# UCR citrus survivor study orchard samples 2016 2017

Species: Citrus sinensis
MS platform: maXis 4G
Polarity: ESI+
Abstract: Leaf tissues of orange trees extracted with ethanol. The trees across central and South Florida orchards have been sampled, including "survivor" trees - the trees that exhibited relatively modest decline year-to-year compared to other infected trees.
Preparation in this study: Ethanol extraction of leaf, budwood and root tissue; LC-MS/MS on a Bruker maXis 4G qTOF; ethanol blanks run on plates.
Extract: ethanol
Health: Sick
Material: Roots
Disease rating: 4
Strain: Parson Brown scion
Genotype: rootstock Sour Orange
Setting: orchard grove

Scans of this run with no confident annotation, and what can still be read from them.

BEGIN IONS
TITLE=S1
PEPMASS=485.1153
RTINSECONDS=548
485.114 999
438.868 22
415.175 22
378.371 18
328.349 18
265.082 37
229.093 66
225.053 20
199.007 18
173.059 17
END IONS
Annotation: Ion formula probably C23H21F3N2NaO3S+. Another ion of the same compound would help confirm this.

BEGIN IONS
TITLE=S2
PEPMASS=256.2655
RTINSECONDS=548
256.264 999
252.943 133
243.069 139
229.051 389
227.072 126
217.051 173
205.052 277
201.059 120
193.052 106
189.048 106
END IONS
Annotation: Ion formula probably C16H34NO+. This scan alone may not settle the call. Some main peaks are unassigned, so the spectrum may be mixed.

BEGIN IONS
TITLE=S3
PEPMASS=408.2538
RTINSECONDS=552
408.253 999 C26H34NO3+ precursor
246.114 185 C14H16NO3+
230.117 26 C14H16NO2+
188.079 46
187.077 437 C12H11O2+
173.097 30 C12H13O+
152.070 15
147.066 19
122.032 17
121.028 226 C7H5O2+
END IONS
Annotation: Ion formula probably C26H34NO3+. This scan alone may not settle the call. (p = 0.80)

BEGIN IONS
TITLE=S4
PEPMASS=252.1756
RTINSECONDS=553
252.175 999 C18H22N+ precursor
197.133 39 C15H17+ (C3H5N lost)
196.112 426 C14H14N+ (C4H8 lost)
182.091 66
181.088 357
168.078 72
167.075 42
162.135 35
153.072 55
115.141 55
END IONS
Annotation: Ion formula probably C18H22N+. (p = 0.58)

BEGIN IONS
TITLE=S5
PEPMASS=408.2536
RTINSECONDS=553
408.254 999 C26H34NO3+ precursor
247.115 38
246.114 235 C14H16NO3+
230.122 53
188.080 82
187.076 487 C12H11O2+
180.066 24 C9H10NO3+
147.068 41
121.028 183 C7H5O2+
105.033 19
END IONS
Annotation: Ion formula probably C26H34NO3+. This scan alone may not settle the call. (p = 0.80)

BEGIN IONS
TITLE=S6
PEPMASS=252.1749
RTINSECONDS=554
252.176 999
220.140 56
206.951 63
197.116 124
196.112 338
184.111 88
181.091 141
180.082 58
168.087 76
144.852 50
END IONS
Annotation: Ion formula probably C18H22N+.

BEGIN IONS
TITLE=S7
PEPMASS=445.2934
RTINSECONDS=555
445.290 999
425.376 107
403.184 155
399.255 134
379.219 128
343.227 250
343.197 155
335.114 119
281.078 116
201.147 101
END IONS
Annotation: Ion formula probably C25H42NaO5+. This scan alone may not settle the call.

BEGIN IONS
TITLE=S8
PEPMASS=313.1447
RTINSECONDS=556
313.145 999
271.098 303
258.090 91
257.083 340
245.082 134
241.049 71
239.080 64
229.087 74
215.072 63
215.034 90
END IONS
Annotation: Ion C19H21O4+, likely [M+H]+ of C19H20O4; structure open.

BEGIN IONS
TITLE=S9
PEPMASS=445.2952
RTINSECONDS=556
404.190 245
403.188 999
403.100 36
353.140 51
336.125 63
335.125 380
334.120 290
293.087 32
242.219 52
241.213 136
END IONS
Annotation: Ion formula probably C25H42NaO5+. This scan alone may not settle the call. Some main peaks are unassigned, so the spectrum may be mixed.

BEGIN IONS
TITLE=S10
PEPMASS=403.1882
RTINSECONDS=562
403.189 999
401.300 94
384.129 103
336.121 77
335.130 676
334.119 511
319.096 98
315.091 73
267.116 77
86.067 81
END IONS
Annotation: The ion is C24H28NaO4+. This scan alone may not settle the call.

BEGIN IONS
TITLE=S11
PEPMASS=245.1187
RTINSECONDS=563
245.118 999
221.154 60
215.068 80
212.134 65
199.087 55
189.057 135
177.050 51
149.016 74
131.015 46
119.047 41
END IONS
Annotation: The ion is C15H17O3+. This scan alone may not settle the call.

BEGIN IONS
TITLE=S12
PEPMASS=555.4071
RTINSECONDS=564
555.403 999 C35H55O5+ precursor
538.403 256
537.390 479 C35H53O4+ (H2O lost)
484.360 302
483.348 695 C31H47O4+ (C4H8O lost)
465.340 425 C31H45O3+ (C4H10O2 lost)
453.334 283 C30H45O3+
435.328 298 C30H43O2+
363.265 391 C26H35O+
189.169 208
END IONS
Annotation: Ion formula probably C35H55O5+. This scan alone may not settle the call. (p = 0.77)

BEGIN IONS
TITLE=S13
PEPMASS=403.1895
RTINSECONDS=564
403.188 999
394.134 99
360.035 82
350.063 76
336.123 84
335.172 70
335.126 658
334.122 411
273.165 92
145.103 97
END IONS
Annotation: The ion is C24H28NaO4+. This scan alone may not settle the call.

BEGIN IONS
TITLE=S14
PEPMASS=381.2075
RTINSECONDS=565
381.207 129 C24H29O4+ precursor
315.149 27
314.147 165
313.144 999 C19H21O4+ (C5H8 lost)
259.087 33
258.086 65
257.081 591 C15H13O4+
216.076 21
215.072 57 C13H11O3+
215.035 105 C12H7O4+
END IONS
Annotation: Ion C24H29O4+, likely [M+H]+ of C24H28O4; structure open. Class: Coumarins and derivatives. (p = 0.86).
Chance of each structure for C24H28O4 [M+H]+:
  Ponfolin, C=CC(C)(C)Oc1c2c(c(C(C)(C)C=C)c3oc(=O)ccc13)OC(C)(C)C=C2: 0.48
  Clausarin, C=CC(C)(C)c1cc2c(O)c3c(c(C(C)(C)C=C)c2oc1=O)OC(C)(C)C=C3: 0.06
  other: 0.46

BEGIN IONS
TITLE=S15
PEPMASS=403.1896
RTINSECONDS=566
403.187 999 C24H28NaO4+ precursor
347.079 72
336.126 175
335.125 998 C19H20NaO4+ (C5H8 lost)
334.116 466
319.137 69
293.120 124 C19H17O3+
293.066 67
244.106 67
243.101 258
END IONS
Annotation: Ion C24H28NaO4+, likely [M+Na]+ of C24H28O4; structure open. This scan alone may not settle the call. (p = 0.92).
Chance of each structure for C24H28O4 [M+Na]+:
  Ponfolin, C=CC(C)(C)Oc1c2c(c(C(C)(C)C=C)c3oc(=O)ccc13)OC(C)(C)C=C2: 0.23
  Clausarin, C=CC(C)(C)c1cc2c(O)c3c(c(C(C)(C)C=C)c2oc1=O)OC(C)(C)C=C3: 0.03
  other: 0.74

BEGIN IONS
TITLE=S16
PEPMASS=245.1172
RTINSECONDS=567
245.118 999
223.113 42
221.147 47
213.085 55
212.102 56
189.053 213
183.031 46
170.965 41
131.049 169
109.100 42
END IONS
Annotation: The ion is C15H17O3+.

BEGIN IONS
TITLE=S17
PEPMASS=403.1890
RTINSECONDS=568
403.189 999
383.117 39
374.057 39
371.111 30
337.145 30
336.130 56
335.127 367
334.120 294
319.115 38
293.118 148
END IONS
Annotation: The ion is C24H28NaO4+. This scan alone may not settle the call.

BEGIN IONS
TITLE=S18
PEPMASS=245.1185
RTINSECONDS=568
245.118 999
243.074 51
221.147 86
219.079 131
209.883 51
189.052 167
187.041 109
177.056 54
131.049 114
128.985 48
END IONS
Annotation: Ion formula probably C15H17O3+.

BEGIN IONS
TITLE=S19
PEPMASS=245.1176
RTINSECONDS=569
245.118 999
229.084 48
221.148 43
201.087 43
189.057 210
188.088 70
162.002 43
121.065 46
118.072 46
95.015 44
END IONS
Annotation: Ion formula probably C15H17O3+.

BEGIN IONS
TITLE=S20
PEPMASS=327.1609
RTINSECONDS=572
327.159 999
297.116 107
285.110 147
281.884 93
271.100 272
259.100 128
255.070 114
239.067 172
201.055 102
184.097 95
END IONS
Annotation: Ion formula probably C20H23O4+. This scan alone may not settle the call.

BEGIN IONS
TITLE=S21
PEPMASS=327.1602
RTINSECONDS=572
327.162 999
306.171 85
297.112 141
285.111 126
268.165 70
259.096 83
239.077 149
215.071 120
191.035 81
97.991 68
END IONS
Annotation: The ion is C20H23O4+. This scan alone may not settle the call.

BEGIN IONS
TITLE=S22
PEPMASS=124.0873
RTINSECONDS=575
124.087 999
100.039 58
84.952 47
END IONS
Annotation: The ion is C6H10N3+. This scan alone may not settle the call.

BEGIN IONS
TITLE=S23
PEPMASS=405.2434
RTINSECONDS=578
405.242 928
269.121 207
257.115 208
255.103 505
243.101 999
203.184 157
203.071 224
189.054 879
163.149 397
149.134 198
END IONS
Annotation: By mass alone: 163.149 C12H19+.

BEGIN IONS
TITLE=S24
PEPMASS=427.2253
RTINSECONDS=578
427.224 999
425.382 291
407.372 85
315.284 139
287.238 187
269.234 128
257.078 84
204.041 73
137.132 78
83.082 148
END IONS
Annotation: No annotation.

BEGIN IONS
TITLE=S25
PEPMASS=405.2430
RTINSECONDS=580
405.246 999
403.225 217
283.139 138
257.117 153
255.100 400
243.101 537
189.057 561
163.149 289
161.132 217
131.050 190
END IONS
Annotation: By mass alone: 163.149 C12H19+.

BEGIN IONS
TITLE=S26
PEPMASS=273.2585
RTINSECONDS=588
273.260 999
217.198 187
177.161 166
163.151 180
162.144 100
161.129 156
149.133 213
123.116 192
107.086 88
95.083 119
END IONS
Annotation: The ion is C20H33+.

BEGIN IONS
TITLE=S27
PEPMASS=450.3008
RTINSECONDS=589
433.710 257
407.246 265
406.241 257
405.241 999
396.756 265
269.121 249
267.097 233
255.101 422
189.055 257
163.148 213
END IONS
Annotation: Ranked ion formulas (unconfirmed): C29H40NO3+ 0.26. Neutral losses: C2H7N to 405.241.

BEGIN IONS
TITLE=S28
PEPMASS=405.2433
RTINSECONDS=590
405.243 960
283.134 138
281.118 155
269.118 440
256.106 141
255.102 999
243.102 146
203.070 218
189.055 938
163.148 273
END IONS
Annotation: Ranked ion formulas (unconfirmed): C27H33O3+ 0.58. If C27H33O3+: peaks explained: 283.134 C18H19O3+, 281.118 C18H17O3+, 269.118 C17H17O3+, 255.102 C16H15O3+, 243.102 C15H15O3+, 203.070 C12H11O3+, 189.055 C11H9O3+, 163.148 C12H19+.

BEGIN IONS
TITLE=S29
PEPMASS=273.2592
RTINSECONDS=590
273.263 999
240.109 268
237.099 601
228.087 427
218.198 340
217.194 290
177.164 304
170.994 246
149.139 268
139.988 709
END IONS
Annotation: Not annotated.

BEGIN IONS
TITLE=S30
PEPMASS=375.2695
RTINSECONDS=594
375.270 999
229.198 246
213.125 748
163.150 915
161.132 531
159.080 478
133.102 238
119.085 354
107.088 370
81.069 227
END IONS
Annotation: By mass alone: 133.102 C10H13+.

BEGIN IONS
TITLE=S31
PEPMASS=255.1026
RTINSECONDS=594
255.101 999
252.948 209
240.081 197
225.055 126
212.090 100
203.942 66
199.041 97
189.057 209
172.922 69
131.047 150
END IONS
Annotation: The ion is C16H15O3+. This scan alone may not settle the call.

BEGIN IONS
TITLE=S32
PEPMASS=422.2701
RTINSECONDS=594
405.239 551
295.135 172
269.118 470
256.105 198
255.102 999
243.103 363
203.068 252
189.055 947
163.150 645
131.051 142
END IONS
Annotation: Ranked ion formulas (unconfirmed): C27H36NO3+ 0.41. By mass alone: 163.150 C12H19+.

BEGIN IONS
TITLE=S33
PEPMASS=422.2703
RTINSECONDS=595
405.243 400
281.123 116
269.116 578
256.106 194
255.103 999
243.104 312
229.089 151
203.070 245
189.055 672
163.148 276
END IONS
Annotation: Ranked ion formulas (unconfirmed): C22H41NNaO3S+ 0.11. Neutral losses: NH3 to 405.243.

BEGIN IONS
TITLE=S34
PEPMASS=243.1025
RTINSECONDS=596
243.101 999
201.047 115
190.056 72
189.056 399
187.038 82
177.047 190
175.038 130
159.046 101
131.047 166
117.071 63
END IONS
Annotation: Ion formula probably C15H15O3+.
